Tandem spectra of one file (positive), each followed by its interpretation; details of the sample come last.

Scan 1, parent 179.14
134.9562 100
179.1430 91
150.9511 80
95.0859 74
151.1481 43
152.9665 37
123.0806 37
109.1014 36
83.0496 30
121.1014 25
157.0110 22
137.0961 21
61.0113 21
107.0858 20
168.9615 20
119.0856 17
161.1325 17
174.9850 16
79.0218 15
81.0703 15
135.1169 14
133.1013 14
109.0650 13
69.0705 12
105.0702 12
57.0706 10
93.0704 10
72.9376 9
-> Fragments with one fitting formula: 119.0856 C9H11+, 109.1014 C8H13+, 107.0858 C8H11+, 69.0705 C5H9+, 57.0706 C4H9+. Formula: undetermined. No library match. RT 1.7 min.

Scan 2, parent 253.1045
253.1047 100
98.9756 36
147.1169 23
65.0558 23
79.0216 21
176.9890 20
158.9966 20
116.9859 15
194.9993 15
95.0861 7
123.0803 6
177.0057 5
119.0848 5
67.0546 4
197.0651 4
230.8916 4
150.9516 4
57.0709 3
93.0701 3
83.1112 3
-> Fragments with one fitting formula: 95.0861 C7H11+, 93.0701 C7H9+, 67.0546 C5H7+. Formula: undetermined. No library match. RT 1.7 min.

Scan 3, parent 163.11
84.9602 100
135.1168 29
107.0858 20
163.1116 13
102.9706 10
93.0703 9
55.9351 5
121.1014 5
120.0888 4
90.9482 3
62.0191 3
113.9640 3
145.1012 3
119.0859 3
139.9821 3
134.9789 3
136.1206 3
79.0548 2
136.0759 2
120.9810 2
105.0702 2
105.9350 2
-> Fragments with one fitting formula: 107.0858 C8H11+, 93.0703 C7H9+. Formula: undetermined. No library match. RT 1.7 min.

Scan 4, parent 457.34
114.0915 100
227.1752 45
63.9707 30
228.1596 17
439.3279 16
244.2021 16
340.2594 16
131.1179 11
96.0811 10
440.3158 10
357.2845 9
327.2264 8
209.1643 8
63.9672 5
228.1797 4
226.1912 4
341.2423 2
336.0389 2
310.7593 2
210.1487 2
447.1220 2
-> Fragments with one fitting formula: 131.1179 C6H15N2O+, 114.0915 C6H12NO+, 96.0811 C6H10N+. Formula: undetermined. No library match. RT 1.7 min.

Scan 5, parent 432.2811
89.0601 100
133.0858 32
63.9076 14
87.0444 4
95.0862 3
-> Fragments with one fitting formula: 89.0601 C4H9O2+. Possible markers: 89.0601 (polyethylene glycol unit). Formula: undetermined. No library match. RT 1.7 min.

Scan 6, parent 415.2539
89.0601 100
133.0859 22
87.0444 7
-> Fragments with one fitting formula: 89.0601 C4H9O2+, 87.0444 C4H7O2+. Possible markers: 89.0601 (polyethylene glycol unit). Formula: undetermined. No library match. RT 1.7 min.

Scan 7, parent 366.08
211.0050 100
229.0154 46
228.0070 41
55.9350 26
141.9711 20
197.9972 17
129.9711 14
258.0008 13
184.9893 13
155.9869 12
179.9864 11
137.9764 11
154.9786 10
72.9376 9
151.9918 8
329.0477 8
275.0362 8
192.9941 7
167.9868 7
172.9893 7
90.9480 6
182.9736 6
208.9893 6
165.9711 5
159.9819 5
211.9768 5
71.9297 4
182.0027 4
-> Reads as iron adduct ion (FeC16H23N2O2Cl+). RT 1.7 min.

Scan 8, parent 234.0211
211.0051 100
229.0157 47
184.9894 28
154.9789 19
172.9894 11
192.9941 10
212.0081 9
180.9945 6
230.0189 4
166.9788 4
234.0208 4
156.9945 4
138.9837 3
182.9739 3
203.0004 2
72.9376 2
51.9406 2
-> Reads as iron adduct ion (FeC10H12NO2+). RT 1.7 min.

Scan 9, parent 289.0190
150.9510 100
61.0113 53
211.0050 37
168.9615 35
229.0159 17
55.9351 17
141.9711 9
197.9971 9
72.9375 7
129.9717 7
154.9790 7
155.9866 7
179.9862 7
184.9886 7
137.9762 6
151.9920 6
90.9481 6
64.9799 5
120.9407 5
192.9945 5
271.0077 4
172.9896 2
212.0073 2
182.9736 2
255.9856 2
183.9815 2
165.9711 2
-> Reads as inorganic or metal-containing ion. RT 1.7 min.

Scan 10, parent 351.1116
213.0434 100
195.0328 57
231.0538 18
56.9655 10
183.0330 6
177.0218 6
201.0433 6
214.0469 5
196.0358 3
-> Formula: undetermined. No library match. RT 1.7 min.

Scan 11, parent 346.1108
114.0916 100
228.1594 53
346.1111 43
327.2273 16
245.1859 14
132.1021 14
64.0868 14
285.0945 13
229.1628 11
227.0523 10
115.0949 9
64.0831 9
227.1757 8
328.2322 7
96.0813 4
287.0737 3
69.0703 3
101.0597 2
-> Fragments with one fitting formula: 132.1021 C6H14NO2+, 114.0916 C6H12NO+. Formula: undetermined. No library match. RT 1.7 min.

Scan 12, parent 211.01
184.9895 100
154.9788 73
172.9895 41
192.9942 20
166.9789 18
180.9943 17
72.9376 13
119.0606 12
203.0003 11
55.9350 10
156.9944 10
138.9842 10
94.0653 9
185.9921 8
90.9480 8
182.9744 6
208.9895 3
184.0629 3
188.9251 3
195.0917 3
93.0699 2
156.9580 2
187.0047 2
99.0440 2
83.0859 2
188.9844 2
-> Formula: undetermined. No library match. RT 1.7 min.

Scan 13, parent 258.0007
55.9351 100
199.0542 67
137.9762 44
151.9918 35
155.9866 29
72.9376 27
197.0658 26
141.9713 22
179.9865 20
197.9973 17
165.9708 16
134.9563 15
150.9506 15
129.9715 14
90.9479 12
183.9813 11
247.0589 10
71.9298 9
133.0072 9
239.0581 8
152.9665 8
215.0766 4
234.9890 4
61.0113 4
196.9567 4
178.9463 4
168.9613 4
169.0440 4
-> Reads as inorganic or metal-containing ion. RT 1.7 min.

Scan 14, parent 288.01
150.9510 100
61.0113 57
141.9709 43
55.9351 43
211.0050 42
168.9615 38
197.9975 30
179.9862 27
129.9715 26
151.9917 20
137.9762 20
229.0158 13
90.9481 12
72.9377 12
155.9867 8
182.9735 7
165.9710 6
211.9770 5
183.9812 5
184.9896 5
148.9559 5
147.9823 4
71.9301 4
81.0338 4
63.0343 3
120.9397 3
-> Reads as inorganic or metal-containing ion. RT 1.7 min.

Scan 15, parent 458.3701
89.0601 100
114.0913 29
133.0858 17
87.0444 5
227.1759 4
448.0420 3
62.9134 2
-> Fragments with one fitting formula: 114.0913 C6H12NO+, 89.0601 C4H9O2+, 87.0444 C4H7O2+. Possible markers: 89.0601 (polyethylene glycol unit). Formula: undetermined. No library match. RT 1.8 min.

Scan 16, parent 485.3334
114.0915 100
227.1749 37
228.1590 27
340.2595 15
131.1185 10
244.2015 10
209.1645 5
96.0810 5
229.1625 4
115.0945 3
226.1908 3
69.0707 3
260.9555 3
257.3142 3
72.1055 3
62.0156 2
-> Fragments with one fitting formula: 131.1185 C6H15N2O+, 114.0915 C6H12NO+. Formula: undetermined. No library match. RT 1.8 min.

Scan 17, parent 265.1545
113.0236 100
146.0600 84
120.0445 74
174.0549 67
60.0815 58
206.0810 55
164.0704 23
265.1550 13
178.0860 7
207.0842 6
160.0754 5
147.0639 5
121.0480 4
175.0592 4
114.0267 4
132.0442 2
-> Fragments with one fitting formula: 113.0236 C5H5O3+, 60.0815 C3H10N+. Formula: undetermined. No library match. RT 1.9 min.

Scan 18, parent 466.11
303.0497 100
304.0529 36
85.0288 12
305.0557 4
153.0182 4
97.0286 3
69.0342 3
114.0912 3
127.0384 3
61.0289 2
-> Fragments with one fitting formula: 85.0288 C4H5O2+. Formula: undetermined. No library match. RT 2.0 min.

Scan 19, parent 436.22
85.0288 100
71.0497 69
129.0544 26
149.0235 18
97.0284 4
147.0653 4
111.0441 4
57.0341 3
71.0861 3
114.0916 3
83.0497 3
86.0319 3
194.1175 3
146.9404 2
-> Fragments with one fitting formula: 85.0288 C4H5O2+, 71.0497 C4H7O+. Formula: undetermined. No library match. RT 2.0 min.

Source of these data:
Species: Euphorbiaceae
Mass spectrometer: Q-Exactive Plus
Preparation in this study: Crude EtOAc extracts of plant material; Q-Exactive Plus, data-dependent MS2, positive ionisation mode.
Method: Q-Exactive Plus, ddMS2, positive mode
Setting: New Caledonia
Material: plant crude extract
Extract: ethyl acetate
Study: New Caledonian Euphorbiaceae part1
